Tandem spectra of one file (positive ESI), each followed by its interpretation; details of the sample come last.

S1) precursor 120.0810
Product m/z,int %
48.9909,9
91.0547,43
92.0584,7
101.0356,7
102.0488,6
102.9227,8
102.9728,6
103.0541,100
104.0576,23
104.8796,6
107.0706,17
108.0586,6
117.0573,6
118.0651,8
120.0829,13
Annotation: The ion is C8H10N+. This scan alone may not settle the call. Confidence 0.90. Retention time: 34 s.
Peak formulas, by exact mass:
- 103.0541 = C8H7+ (NH3 lost)
- 91.0547 = C7H7+ (CH3N lost)

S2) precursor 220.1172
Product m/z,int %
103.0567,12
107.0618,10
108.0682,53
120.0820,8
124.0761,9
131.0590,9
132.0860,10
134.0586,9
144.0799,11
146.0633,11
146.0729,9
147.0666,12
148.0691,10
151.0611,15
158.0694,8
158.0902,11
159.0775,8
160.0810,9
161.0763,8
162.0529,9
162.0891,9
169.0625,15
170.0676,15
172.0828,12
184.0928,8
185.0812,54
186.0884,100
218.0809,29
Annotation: Precursor loses H2O + NH3 to 185.0812. No confident formula. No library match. Retention time: 39 s.

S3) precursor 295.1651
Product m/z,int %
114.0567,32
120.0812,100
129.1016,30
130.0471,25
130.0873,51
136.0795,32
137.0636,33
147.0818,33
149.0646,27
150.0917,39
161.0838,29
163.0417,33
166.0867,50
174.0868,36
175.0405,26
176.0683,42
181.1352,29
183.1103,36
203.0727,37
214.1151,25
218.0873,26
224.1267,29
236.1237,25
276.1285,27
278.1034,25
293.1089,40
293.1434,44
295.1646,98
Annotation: By mass alone: 114.0567 C5H8NO2+. Tentative formulas, best first: C15H23N2O4+ (66% of fragment height). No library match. Retention time: 47 s.

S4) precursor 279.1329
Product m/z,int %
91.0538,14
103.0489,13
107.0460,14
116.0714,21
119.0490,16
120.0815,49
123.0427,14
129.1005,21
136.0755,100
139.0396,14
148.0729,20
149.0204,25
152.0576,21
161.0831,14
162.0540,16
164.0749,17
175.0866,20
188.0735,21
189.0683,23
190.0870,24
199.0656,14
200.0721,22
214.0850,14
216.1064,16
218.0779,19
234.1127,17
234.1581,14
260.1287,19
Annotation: C14H19N2O4+; most likely C14H18N2O4 as [M+H]+. No structure assigned. This scan alone may not settle the call. Confidence 0.74. Retention time: 49 s.
Peak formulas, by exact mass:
- 234.1127 = C13H16NO3+ (CH3NO lost)
- 214.0850 = C13H12NO2+ (CH7NO2 lost)
- 200.0721 = C12H10NO2+ (C2H9NO2 lost)
- 190.0870 = C11H12NO2+ (C3H7NO2 lost)
- 175.0866 = C10H11N2O+
- 162.0540 = C9H8NO2+
- 139.0396 = C7H7O3+
- 136.0755 = C8H10NO+
- 129.1005 = C6H13N2O+
- 123.0427 = C7H7O2+
- 120.0815 = C8H10N+
- 119.0490 = C8H7O+
- 116.0714 = C5H10NO2+
- 107.0460 = C2H7N2O3+
- 103.0489 = C3H7N2O2+
- 91.0538 = C7H7+

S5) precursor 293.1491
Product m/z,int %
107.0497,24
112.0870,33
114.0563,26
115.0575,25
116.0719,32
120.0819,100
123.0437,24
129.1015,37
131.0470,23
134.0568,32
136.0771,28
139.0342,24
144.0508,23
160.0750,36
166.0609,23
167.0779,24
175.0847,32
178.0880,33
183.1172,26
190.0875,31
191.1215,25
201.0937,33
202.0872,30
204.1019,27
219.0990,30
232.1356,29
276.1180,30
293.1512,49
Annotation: Precursor loses C3H9NO2 to 202.0872. By mass alone: 116.0719 C5H10NO2+, 114.0563 C5H8NO2+. Tentative formulas, best first: C15H21N2O4+ (77% of fragment height). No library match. Retention time: 54 s.

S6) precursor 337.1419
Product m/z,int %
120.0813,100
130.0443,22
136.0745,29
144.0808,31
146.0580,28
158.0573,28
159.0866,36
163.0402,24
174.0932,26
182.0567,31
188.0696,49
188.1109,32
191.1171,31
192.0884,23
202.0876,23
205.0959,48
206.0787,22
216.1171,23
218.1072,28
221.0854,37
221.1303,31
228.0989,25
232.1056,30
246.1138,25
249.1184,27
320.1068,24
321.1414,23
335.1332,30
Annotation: By mass alone: 120.0813 C8H10N+. Tentative formulas, best first: C13H25N2O6S+ (90% of fragment height). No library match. Retention time: 57 s.

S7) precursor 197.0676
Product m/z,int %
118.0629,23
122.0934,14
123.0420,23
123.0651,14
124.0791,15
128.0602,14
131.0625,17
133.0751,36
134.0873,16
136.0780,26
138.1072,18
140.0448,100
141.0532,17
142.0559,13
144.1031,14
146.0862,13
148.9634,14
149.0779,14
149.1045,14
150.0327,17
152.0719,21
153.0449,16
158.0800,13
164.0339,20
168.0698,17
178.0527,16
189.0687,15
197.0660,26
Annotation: Best ion formula, uncertain: C7H9N4O3+. This scan alone may not settle the call. Much of the strong signal is not assigned to this ion. Retention time: 57 s.

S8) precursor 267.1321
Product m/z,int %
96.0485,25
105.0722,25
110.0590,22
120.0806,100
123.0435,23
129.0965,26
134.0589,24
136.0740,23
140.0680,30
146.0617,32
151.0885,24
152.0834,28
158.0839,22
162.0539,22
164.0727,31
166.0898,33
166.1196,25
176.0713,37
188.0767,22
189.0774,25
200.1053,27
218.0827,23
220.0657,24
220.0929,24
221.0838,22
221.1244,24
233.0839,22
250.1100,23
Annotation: Best ion formula, uncertain: C13H19N2O4+. The call may need more than this one scan. Confidence 0.71. Retention time: 58 s.
Peak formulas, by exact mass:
- 250.1100 = C13H16NO4+ (NH3 lost)
- 218.0827 = C12H12NO3+ (CH7NO lost)
- 176.0713 = C10H10NO2+ (C3H9NO2 lost)
- 162.0539 = C9H8NO2+
- 151.0885 = C8H11N2O+
- 146.0617 = C9H8NO+
- 136.0740 = C8H10NO+
- 134.0589 = C8H8NO+
- 123.0435 = C7H7O2+
- 120.0806 = C8H10N+
- 110.0590 = C6H8NO+

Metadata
Species: Homo sapiens
Mass spectrometer: maXis
Study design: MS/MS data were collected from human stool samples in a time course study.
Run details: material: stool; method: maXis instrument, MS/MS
Title: Human Stool Study from Human Stool
Keywords: Human, Time Course, Stool
